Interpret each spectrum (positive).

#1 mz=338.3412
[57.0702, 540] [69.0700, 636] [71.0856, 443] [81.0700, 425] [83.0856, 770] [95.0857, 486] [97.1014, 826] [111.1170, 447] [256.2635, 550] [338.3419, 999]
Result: Likely formula C22H43NO ([M+H]+, ion C22H44NO+). Elutes at 23.0 min.
Peak assignments: 338.3419 precursor; 256.2635 C16H34NO+; 111.1170 C8H15+; 97.1014 C7H13+; 95.0857 C7H11+; 83.0856 C6H11+; 81.0700 C6H9+; 71.0856 C5H11+; 69.0700 C5H9+; 57.0702 C4H9+

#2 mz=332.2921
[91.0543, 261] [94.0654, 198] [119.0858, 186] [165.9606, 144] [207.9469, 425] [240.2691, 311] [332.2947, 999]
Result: Ion formula C20H39NNaO+; adduct and structure open. This ion alone may not settle the call. Elutes at 22.5 min.
Peak assignments: 332.2947 precursor; 240.2691 C16H34N+; 119.0858 C9H11+; 94.0654 C6H8N+; 91.0543 C7H7+

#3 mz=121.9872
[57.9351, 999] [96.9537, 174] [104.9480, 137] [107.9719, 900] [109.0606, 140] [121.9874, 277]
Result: Likely inorganic or metal-containing ion. Elutes at 22.4 min.

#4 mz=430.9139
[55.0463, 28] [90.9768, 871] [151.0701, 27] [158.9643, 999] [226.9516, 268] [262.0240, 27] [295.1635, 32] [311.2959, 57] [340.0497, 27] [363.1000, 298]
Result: Probably not a sample metabolite as such: salt cluster ion, C6H6O12Na7+. Elutes at 22.6 min.

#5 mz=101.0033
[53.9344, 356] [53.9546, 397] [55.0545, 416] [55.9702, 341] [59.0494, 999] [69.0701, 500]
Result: Ion formula C2H6NaOS+; adduct and structure open. This ion alone may not settle the call. Elutes at 22.4 min.

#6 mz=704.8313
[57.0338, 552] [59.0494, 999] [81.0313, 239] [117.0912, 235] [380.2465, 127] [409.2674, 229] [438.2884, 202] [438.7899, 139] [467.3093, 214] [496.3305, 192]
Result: By mass alone: 117.0912 C6H13O2+, 59.0494 C3H7O+, 57.0338 C3H5O+. No formula scored well. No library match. Elutes at 23.1 min.

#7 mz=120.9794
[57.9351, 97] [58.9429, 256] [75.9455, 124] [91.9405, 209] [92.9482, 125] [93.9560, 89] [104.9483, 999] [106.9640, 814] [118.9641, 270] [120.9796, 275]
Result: Likely inorganic or metal-containing ion. Elutes at 23.1 min.

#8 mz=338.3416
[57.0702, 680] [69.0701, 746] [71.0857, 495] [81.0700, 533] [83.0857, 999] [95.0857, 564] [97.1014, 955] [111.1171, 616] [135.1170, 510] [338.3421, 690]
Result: Likely formula C22H43NO ([M+H]+, ion C22H44NO+). Class: Fatty Acyls. Elutes at 22.1 min.
Peak assignments: 338.3421 precursor; 135.1170 C10H15+; 111.1171 C8H15+; 97.1014 C7H13+; 95.0857 C7H11+; 83.0857 C6H11+; 81.0700 C6H9+; 71.0857 C5H11+; 69.0701 C5H9+; 57.0702 C4H9+

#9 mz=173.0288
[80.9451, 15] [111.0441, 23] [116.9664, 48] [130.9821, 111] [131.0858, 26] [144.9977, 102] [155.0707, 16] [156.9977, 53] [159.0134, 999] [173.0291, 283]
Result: Neutral losses: C2H4 to 144.9977, C3H6 to 130.9821. No formula scored well. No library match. Elutes at 22.8 min.

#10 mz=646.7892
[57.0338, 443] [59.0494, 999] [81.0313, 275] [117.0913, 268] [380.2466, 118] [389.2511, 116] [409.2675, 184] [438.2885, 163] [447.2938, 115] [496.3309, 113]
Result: By mass alone: 117.0913 C6H13O2+, 59.0494 C3H7O+, 57.0338 C3H5O+. No formula scored well. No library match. Elutes at 22.4 min.

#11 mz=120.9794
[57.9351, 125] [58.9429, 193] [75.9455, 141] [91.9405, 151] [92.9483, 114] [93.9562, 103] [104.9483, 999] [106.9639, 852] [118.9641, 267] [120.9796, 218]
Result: Likely inorganic or metal-containing ion. Elutes at 22.7 min.

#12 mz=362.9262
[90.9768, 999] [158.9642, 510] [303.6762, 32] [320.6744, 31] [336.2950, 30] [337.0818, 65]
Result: Likely inorganic or metal-containing ion. Elutes at 22.6 min.

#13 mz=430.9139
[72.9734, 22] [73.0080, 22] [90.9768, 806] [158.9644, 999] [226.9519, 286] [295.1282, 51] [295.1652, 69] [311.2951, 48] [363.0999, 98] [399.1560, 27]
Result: Probably not a sample metabolite as such: salt cluster ion, C6H6O12Na7+. Elutes at 22.2 min.

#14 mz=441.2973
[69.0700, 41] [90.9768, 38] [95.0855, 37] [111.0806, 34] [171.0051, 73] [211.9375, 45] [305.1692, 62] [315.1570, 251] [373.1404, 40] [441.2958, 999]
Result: [M+Na]+ of C26H42O4; a weak lead is Diisononyl phthalate, CC(C)CCCCCCOC(=O)c1ccccc1C(=O)OCCCCCCC(C)C or something close to it. Class: Benzene and substituted derivatives. Elutes at 22.8 min.
Candidates for C26H42O4 [M+Na]+, with the chance of each: 53% Diisononyl phthalate, CC(C)CCCCCCOC(=O)c1ccccc1C(=O)OCCCCCCC(C)C; 6% Bis(3,5,5-trimethylhexyl) phthalate, CC(CCOC(=O)c1ccccc1C(=O)OCCC(C)CC(C)(C)C)CC(C)(C)C; 41% something else
Peak assignments: 441.2958 precursor; 315.1570 C17H24NaO4+; 111.0806 C7H11O+; 95.0855 C7H11+; 69.0700 C5H9+

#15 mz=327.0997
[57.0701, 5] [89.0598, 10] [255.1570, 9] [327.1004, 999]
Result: Ion formula probably C20H16NaO3+. Possibly formed in the source. Elutes at 22.3 min.
Peak assignments: 327.1004 precursor; 57.0701 C4H9+

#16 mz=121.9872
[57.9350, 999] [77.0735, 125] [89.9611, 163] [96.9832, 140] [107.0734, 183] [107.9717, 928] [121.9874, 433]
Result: Likely inorganic or metal-containing ion. Elutes at 22.9 min.

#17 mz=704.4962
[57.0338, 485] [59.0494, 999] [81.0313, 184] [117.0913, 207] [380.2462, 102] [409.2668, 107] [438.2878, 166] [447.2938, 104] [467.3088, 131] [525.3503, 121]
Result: By mass alone: 117.0913 C6H13O2+, 59.0494 C3H7O+, 57.0338 C3H5O+. No formula scored well. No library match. Elutes at 23.1 min.

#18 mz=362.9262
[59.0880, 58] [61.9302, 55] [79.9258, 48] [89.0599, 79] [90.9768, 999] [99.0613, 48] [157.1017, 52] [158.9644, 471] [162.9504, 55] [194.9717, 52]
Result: Probably not a sample metabolite as such: salt cluster ion, C5H5O10Na6+. Elutes at 22.4 min.

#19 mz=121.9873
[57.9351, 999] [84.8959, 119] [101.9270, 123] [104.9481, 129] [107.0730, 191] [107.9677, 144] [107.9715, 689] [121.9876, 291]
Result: Likely inorganic or metal-containing ion. Elutes at 23.1 min.

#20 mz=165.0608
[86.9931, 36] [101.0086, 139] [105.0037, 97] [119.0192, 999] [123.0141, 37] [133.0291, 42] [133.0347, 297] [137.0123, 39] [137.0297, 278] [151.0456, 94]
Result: Probably not a sample metabolite as such: magnesium adduct ion, MgC4H13O5+. Elutes at 22.5 min.

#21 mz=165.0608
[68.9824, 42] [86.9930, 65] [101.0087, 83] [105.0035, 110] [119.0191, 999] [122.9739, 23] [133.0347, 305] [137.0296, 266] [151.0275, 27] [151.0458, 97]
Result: Probably not a sample metabolite as such: magnesium adduct ion, MgC4H13O5+. Elutes at 22.7 min.

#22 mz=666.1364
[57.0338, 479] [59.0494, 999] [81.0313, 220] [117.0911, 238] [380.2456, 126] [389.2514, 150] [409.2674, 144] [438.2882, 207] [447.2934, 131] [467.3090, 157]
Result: By mass alone: 117.0911 C6H13O2+, 59.0494 C3H7O+, 57.0338 C3H5O+. No formula scored well. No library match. Elutes at 22.6 min.

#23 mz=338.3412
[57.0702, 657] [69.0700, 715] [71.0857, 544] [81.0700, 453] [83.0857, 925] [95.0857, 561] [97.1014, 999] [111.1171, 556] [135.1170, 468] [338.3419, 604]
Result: Likely formula C22H43NO ([M+H]+, ion C22H44NO+). Class: Fatty Acyls. Elutes at 22.2 min.
Peak assignments: 338.3419 precursor; 135.1170 C10H15+; 111.1171 C8H15+; 97.1014 C7H13+; 95.0857 C7H11+; 83.0857 C6H11+; 81.0700 C6H9+; 71.0857 C5H11+; 69.0700 C5H9+; 57.0702 C4H9+

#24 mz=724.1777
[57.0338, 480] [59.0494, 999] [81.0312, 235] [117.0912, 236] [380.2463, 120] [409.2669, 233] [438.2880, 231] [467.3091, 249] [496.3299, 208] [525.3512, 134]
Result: By mass alone: 117.0912 C6H13O2+, 59.0494 C3H7O+, 57.0338 C3H5O+. No formula scored well. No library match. Elutes at 23.1 min.

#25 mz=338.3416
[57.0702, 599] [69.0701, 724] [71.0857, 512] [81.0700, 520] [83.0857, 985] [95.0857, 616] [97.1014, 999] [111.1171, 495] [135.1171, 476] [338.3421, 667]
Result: Likely formula C22H43NO ([M+H]+, ion C22H44NO+). Class: Fatty Acyls. Elutes at 22.4 min.
Peak assignments: 338.3421 precursor; 135.1171 C10H15+; 111.1171 C8H15+; 97.1014 C7H13+; 95.0857 C7H11+; 83.0857 C6H11+; 81.0700 C6H9+; 71.0857 C5H11+; 69.0701 C5H9+; 57.0702 C4H9+

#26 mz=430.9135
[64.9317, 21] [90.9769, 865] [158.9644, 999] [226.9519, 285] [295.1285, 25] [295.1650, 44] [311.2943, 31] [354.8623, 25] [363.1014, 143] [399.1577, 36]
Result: Probably not a sample metabolite as such: salt cluster ion, C6H6O12Na7+. Elutes at 22.8 min.

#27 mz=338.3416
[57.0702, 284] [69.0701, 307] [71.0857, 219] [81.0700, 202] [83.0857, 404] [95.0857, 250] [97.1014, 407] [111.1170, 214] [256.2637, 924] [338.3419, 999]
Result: Likely formula C22H43NO ([M+H]+, ion C22H44NO+). Elutes at 22.8 min.
Peak assignments: 338.3419 precursor; 256.2637 C16H34NO+; 111.1170 C8H15+; 97.1014 C7H13+; 95.0857 C7H11+; 83.0857 C6H11+; 81.0700 C6H9+; 71.0857 C5H11+; 69.0701 C5H9+; 57.0702 C4H9+

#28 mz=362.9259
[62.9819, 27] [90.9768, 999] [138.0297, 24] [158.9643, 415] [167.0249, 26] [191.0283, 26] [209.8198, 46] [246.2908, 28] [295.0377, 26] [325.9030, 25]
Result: Likely inorganic or metal-containing ion. Elutes at 22.8 min.

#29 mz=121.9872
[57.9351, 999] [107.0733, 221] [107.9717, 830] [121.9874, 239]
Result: Likely inorganic or metal-containing ion. Elutes at 22.6 min.

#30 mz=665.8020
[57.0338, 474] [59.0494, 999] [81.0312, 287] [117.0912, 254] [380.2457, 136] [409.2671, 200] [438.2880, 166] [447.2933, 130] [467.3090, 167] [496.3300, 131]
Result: By mass alone: 117.0912 C6H13O2+, 59.0494 C3H7O+, 57.0338 C3H5O+. No formula scored well. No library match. Elutes at 22.6 min.

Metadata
Acquired on: Q Exactive HF
Study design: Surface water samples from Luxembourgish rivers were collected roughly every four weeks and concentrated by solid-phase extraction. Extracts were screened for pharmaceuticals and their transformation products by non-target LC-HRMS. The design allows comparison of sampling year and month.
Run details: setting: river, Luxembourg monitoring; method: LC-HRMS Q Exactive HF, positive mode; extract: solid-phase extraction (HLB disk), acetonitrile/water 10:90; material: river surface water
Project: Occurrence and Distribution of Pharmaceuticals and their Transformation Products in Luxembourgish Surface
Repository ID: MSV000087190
